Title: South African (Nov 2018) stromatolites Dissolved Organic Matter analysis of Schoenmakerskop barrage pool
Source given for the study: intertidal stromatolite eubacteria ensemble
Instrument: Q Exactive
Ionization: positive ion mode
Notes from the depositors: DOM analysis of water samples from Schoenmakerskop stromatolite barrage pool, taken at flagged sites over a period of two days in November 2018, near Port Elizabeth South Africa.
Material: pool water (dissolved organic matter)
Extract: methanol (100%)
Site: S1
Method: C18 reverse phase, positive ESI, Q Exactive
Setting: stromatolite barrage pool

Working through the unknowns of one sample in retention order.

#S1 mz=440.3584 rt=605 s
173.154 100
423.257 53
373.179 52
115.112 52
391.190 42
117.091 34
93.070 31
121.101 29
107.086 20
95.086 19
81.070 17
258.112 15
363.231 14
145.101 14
Likely formula C22H46O7 ([M+NH4]+, ion C22H50NO7+). Likely class: Organooxygen compounds. A better scan would help confirm this. (p = 0.87).
Assigned peaks: 81.070: C6H9+; 93.070: C7H9+; 95.086: C7H11+; 107.086: C8H11+; 115.112: C7H15O+; 117.091: C6H13O2+; 121.101: C9H13+; 145.101: C11H13+; 173.154: C10H21O2+
Ranked candidates for C22H46O7 [M+NH4]+: 37% CCCCCCCCCCOCCOCCOCCOCCOCCOCCO; 5% CC(C)CCCCCCCOCCOCCOCCOCCOCCOCCO; 58% other

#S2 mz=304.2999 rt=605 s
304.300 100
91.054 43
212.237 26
Benzododecinium, CCCCCCCCCCCC[N+](C)(C)Cc1ccccc1 or a close isomer (C21H38N, [M]+). Likely class: Benzene and substituted derivatives. (p = 0.97).
Assigned peaks: 91.054: C7H7+; 212.237: C14H30N+; 304.300: C21H38N+ (precursor)
Ranked candidates for C21H38N [M]+: 97% Benzododecinium, CCCCCCCCCCCC[N+](C)(C)Cc1ccccc1; 3% other

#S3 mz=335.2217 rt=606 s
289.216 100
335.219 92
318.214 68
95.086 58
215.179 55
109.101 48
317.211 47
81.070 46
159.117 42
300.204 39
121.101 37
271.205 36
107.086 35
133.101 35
Mass differences fit H2O to 317.211, CH2O2 to 289.216, CH2O2 + H2O to 271.205. Small ions: 159.117 C12H15+, 133.101 C10H13+, 121.101 C9H13+, 109.101 C8H13+, 107.086 C8H11+, 95.086 C7H11+, 81.070 C6H9+.

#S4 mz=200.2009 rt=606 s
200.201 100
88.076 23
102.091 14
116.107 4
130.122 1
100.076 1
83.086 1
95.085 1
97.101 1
[M+H]+ of C12H25NO; probably Dodecanamide, CCCCCCCCCCCC(N)=O or a near isomer. Likely class: Fatty Acyls. (p = 0.82).
Assigned peaks: 83.086: C6H11+; 88.076: C4H10NO+; 100.076: C5H10NO+; 102.091: C5H12NO+; 116.107: C6H14NO+; 130.122: C7H16NO+; 200.201: C12H26NO+ (precursor)
Ranked candidates for C12H25NO [M+H]+: 82% Dodecanamide, CCCCCCCCCCCC(N)=O; 18% other

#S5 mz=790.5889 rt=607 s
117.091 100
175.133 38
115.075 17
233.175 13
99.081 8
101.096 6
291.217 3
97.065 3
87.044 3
[M+NH4]+ of C39H80O14, probably CC(O)COC(C)COC(C)COC(C)COC(C)COC(C)COC(C)COC(C)COC(C)COC(C)COC(C)COC(C)COC(C)CO. Likely class: Organooxygen compounds. (p = 0.76).
Assigned peaks: 99.081: C6H11O+; 101.096: C6H13O+; 115.075: C6H11O2+; 117.091: C6H13O2+; 175.133: C9H19O3+; 233.175: C12H25O4+
Ranked candidates for C39H80O14 [M+NH4]+: 76% CC(O)COC(C)COC(C)COC(C)COC(C)COC(C)COC(C)COC(C)COC(C)COC(C)COC(C)COC(C)COC(C)CO; 24% other

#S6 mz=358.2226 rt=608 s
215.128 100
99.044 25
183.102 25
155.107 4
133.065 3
Ion formula probably C18H32NO6+. A better scan would help confirm this. (p = 0.89).
Assigned peaks: 99.044: C5H7O2+; 183.102: C10H15O3+; 215.128: C11H19O4+

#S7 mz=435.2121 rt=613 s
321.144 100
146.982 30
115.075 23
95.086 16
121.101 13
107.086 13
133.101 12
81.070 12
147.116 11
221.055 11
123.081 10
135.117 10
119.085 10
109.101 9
Ranked ion formulas (unconfirmed): C18H37NaO8P+ 0.22. Small ions: 147.116 C11H15+, 135.117 C10H15+, 133.101 C10H13+, 123.081 C8H11O+, 121.101 C9H13+, 119.085 C9H11+, 115.075 C6H11O2+, 109.101 C8H13+, 107.086 C8H11+, 95.086 C7H11+, 81.070 C6H9+.

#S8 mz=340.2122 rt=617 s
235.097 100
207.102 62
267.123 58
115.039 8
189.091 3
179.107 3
Ion formula probably C18H30NO5+. (p = 0.51).
Assigned peaks: 115.039: C5H7O3+; 207.102: C12H15O3+; 267.123: C14H19O5+

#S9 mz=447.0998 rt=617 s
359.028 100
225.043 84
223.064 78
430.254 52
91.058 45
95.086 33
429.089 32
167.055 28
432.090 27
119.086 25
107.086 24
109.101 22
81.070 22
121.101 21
Mass differences fit H2O to 429.089. Small ions: 121.101 C9H13+, 119.086 C9H11+, 109.101 C8H13+, 107.086 C8H11+, 95.086 C7H11+, 81.070 C6H9+.

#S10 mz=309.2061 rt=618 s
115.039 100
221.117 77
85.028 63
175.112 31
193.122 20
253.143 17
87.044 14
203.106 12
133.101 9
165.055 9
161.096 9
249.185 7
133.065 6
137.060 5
Likely formula C18H28O4 ([M+H]+, ion C18H29O4+). (p = 0.84).
Assigned peaks: 85.028: C4H5O2+; 87.044: C4H7O2+; 115.039: C5H7O3+; 133.065: C9H9O+; 133.101: C10H13+; 137.060: C8H9O2+; 161.096: C11H13O+; 165.055: C9H9O3+; 175.112: C12H15O+; 193.122: C12H17O2+; 221.117: C13H17O3+; 249.185: C16H25O2+; 253.143: C14H21O4+

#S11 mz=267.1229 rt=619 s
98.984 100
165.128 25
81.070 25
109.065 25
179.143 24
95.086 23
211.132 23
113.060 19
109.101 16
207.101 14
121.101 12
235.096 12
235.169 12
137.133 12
Ion formula probably C14H19O5+. (p = 0.82).
Assigned peaks: 81.070: C6H9+; 95.086: C7H11+; 109.065: C7H9O+; 109.101: C8H13+; 113.060: C6H9O2+; 121.101: C9H13+; 137.133: C10H17+; 165.128: C11H17O+; 179.143: C12H19O+; 207.101: C12H15O3+; 211.132: C12H19O3+; 235.096: C13H15O4+

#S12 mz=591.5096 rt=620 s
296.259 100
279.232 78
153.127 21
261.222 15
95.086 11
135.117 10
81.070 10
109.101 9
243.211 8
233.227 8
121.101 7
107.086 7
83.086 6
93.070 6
Ion formula probably C36H67N2O4+. (p = 0.84).
Assigned peaks: 81.070: C6H9+; 83.086: C6H11+; 93.070: C7H9+; 95.086: C7H11+; 107.086: C8H11+; 109.101: C8H13+; 121.101: C9H13+; 135.117: C10H15+; 153.127: C10H17O+; 233.227: C17H29+; 243.211: C18H27+; 261.222: C18H29O+; 279.232: C18H31O2+; 296.259: C18H34NO2+

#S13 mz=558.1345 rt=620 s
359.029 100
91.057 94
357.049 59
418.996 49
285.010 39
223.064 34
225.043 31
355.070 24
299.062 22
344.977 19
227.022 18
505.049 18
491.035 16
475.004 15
Likely siloxane background ion. (p = 0.95)

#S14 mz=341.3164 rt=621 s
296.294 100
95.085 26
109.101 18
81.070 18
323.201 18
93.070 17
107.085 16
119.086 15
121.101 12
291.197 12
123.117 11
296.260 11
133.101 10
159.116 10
Ranked ion formulas (unconfirmed): C20H41N2O2+ 0.61. If right, neutral C20H40N2O2, [M+H]+. If C20H41N2O2+: fragment formulas: 296.294 C19H38NO+, 159.116 C12H15+, 133.101 C10H13+, 123.117 C9H15+, 121.101 C9H13+, 119.086 C9H11+, 109.101 C8H13+, 107.085 C8H11+, 95.085 C7H11+, 93.070 C7H9+, 81.070 C6H9+. Mass differences fit CH3NO to 296.294.

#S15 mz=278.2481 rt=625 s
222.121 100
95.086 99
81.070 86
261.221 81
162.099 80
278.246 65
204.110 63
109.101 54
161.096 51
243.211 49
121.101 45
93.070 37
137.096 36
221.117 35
The ion is C18H32NO+. (p = 0.94).
Assigned peaks: 81.070: C6H9+; 93.070: C7H9+; 95.086: C7H11+; 109.101: C8H13+; 121.101: C9H13+; 137.096: C9H13O+; 243.211: C18H27+; 261.221: C18H29O+; 278.246: C18H32NO+ (precursor)

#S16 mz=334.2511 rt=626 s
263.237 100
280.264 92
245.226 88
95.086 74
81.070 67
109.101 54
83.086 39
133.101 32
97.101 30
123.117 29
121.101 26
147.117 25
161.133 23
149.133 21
Small ions: 161.133 C12H17+, 149.133 C11H17+, 147.117 C11H15+, 133.101 C10H13+, 123.117 C9H15+, 121.101 C9H13+, 109.101 C8H13+, 97.101 C7H13+, 95.086 C7H11+, 83.086 C6H11+, 81.070 C6H9+.

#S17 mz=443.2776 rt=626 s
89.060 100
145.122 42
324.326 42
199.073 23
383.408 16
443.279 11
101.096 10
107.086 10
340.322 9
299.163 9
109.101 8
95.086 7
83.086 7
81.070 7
Ion formula probably C20H44O8P+. (p = 0.53).
Assigned peaks: 81.070: C6H9+; 83.086: C6H11+; 89.060: C4H9O2+; 95.086: C7H11+; 101.096: C6H13O+; 107.086: C8H11+; 109.101: C8H13+; 145.122: C8H17O2+; 199.073: C6H16O5P+; 443.279: C20H44O8P+ (precursor)

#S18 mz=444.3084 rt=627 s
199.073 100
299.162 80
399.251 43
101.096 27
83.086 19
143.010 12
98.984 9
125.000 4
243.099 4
Likely formula C20H43O7P ([M+NH4]+, ion C20H47NO7P+). (p = 0.85).
Assigned peaks: 83.086: C6H11+; 98.984: H4O4P+; 101.096: C6H13O+; 125.000: C2H6O4P+; 143.010: C2H8O5P+; 199.073: C6H16O5P+; 299.162: C12H28O6P+; 399.251: C18H40O7P+
Ranked candidates for C20H43O7P [M+NH4]+: 10% CCCCCCOCCOP(=O)(OCCOCCCC)OCCOCCCC (in silico); 90% other

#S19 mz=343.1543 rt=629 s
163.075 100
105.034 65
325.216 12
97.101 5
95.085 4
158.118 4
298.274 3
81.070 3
Tentatively Di(propylene glycol) dibenzoate, CC(COCC(C)OC(=O)c1ccccc1)OC(=O)c1ccccc1 (C20H22O5, [M+H]+). Likely class: Benzene and substituted derivatives. (p = 0.58).
Assigned peaks: 97.101: C7H13+; 105.034: C7H5O+; 163.075: C10H11O2+
Ranked candidates for C20H22O5 [M+H]+: 58% Di(propylene glycol) dibenzoate, CC(COCC(C)OC(=O)c1ccccc1)OC(=O)c1ccccc1; 11% 2-(2-benzoyloxypropoxy)propyl benzoate, CC(COC(=O)c1ccccc1)OCC(C)OC(=O)c1ccccc1; 10% 3-(3-benzoyloxypropoxy)propyl benzoate, O=C(OCCCOCCCOC(=O)c1ccccc1)c1ccccc1; 9% 2-(1-benzoyloxypropan-2-yloxy)propyl benzoate, CC(COC(=O)c1ccccc1)OC(C)COC(=O)c1ccccc1; 12% other

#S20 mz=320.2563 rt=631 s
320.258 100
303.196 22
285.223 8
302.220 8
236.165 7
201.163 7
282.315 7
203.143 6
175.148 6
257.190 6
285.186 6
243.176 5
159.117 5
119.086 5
Ion formula probably C18H35NNaO2+. Another ion of the same compound would help confirm this.

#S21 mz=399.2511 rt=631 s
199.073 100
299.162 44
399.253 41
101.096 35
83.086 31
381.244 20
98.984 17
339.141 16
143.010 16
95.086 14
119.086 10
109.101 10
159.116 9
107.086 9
[M+H]+ of C18H39O7P, probably Tri(butoxyethyl)phosphate, CCCCOCCOP(=O)(OCCOCCCC)OCCOCCCC. Likely class: Organic phosphoric acids and derivatives. (p = 0.77).
Assigned peaks: 83.086: C6H11+; 95.086: C7H11+; 98.984: H4O4P+; 101.096: C6H13O+ from *CCOCCCC; 107.086: C8H11+; 109.101: C8H13+; 119.086: C9H11+; 143.010: C2H8O5P+; 159.116: C12H15+; 199.073: C6H16O5P+; 299.162: C12H28O6P+ from *OP(=O)(OCCOCCCC)OCCOCCCC; 399.253: C18H40O7P+ (precursor)
Ranked candidates for C18H39O7P [M+H]+: 77% Tri(butoxyethyl)phosphate, CCCCOCCOP(=O)(OCCOCCCC)OCCOCCCC; 4% tris[2-(2-methylpropoxy)ethyl] phosphate, CC(C)COCCOP(=O)(OCCOCC(C)C)OCCOCC(C)C; 19% other

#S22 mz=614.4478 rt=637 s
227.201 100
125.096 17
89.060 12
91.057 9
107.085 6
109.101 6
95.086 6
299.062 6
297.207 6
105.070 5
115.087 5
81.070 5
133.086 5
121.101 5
[M+NH4]+ of C30H60O11; probably CCCCCCCCCCCC(=O)OCCOCCOCCOCCOCCOCCOCCOCCOCCO or a near isomer. (p = 0.72).
Assigned peaks: 81.070: C6H9+; 89.060: C4H9O2+; 95.086: C7H11+; 105.070: C8H9+; 107.085: C8H11+; 109.101: C8H13+; 121.101: C9H13+; 125.096: C8H13O+; 133.086: C6H13O3+; 227.201: C14H27O2+; 297.207: C17H29O4+
Ranked candidates for C30H60O11 [M+NH4]+: 72% CCCCCCCCCCCC(=O)OCCOCCOCCOCCOCCOCCOCCOCCOCCO; 28% other

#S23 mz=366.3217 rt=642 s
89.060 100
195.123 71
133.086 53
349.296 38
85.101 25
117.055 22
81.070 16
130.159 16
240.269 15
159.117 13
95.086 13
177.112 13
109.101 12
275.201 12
Tentatively 2-[2-[2-(2-undecoxyethoxy)ethoxy]ethoxy]ethanol, CCCCCCCCCCCOCCOCCOCCOCCO or a related isomer (C19H40O5, [M+NH4]+). Likely class: Organooxygen compounds. (p = 0.51).
Assigned peaks: 81.070: C6H9+; 85.101: C6H13+; 95.086: C7H11+; 109.101: C8H13+; 117.055: C5H9O3+; 159.117: C12H15+; 195.123: C8H19O5+; 240.269: C16H34N+
Ranked candidates for C19H40O5 [M+NH4]+: 26% 2-[2-[2-(2-undecoxyethoxy)ethoxy]ethoxy]ethanol, CCCCCCCCCCCOCCOCCOCCOCCO; 74% other

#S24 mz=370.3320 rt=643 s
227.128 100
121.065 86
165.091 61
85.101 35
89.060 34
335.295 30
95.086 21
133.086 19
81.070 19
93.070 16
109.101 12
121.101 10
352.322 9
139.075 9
Ion formula probably C22H44NO3+. (p = 0.69).
Assigned peaks: 81.070: C6H9+; 85.101: C6H13+; 93.070: C7H9+; 95.086: C7H11+; 109.101: C8H13+; 121.065: C8H9O+; 121.101: C9H13+; 139.075: C8H11O2+; 165.091: C10H13O2+; 335.295: C22H39O2+; 352.322: C22H42NO2+

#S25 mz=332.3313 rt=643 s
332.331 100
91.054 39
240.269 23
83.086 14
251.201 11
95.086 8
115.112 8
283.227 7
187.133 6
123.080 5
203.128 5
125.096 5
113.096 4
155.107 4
[M]+ of C23H42N; probably Benzyl-dimethyl-tetradecylammonium, CCCCCCCCCCCCCC[N+](C)(C)Cc1ccccc1 or a near isomer. Likely class: Benzene and substituted derivatives. (p = 0.79).
Assigned peaks: 83.086: C6H11+; 91.054: C7H7+; 95.086: C7H11+; 240.269: C16H34N+; 332.331: C23H42N+ (precursor)
Ranked candidates for C23H42N [M]+: 34% Benzyl-dimethyl-tetradecylammonium, CCCCCCCCCCCCCC[N+](C)(C)Cc1ccccc1; 66% other

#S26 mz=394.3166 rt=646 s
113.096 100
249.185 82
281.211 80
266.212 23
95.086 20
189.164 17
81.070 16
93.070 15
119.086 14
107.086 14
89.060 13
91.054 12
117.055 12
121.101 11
Likely formula C20H40O6 ([M+NH4]+, ion C20H44NO6+). A better scan would help confirm this. (p = 0.86).
Assigned peaks: 81.070: C6H9+; 89.060: C4H9O2+; 91.054: C7H7+; 93.070: C7H9+; 95.086: C7H11+; 107.086: C8H11+; 113.096: C7H13O+; 117.055: C5H9O3+; 119.086: C9H11+; 121.101: C9H13+; 189.164: C14H21+; 281.211: C17H29O3+

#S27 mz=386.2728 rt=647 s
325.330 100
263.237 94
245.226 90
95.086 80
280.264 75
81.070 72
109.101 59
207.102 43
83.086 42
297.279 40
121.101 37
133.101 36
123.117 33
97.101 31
Small ions: 133.101 C10H13+, 123.117 C9H15+, 121.101 C9H13+, 109.101 C8H13+, 97.101 C7H13+, 95.086 C7H11+, 83.086 C6H11+, 81.070 C6H9+.

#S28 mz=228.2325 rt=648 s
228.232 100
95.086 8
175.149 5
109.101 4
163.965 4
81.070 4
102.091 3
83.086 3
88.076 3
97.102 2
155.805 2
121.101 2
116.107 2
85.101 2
Likely formula C14H29NO ([M+H]+, ion C14H30NO+). (p = 0.89).
Assigned peaks: 81.070: C6H9+; 83.086: C6H11+; 85.101: C6H13+; 88.076: C4H10NO+; 95.086: C7H11+; 97.102: C7H13+; 102.091: C5H12NO+; 109.101: C8H13+; 116.107: C6H14NO+; 121.101: C9H13+; 228.232: C14H30NO+ (precursor)
Ranked candidates for C14H29NO [M+H]+: 16% Tetradecanamide, CCCCCCCCCCCCCC(N)=O; 4% NN-Dimethyllauramide, CCCCCCCCCCCC(=O)N(C)C; 80% other

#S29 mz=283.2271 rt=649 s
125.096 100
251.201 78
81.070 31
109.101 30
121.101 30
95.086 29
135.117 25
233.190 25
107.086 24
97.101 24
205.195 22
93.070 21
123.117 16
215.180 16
A weak lead: FA 16:2;O methyl ester, C17H30O3, [M+H]+. (p = 0.83).
Assigned peaks: 81.070: C6H9+; 93.070: C7H9+; 95.086: C7H11+; 97.101: C7H13+; 107.086: C8H11+; 109.101: C8H13+; 121.101: C9H13+; 123.117: C9H15+; 125.096: C8H13O+; 135.117: C10H15+; 205.195: C15H25+; 215.180: C16H23+; 233.190: C16H25O+; 251.201: C16H27O2+
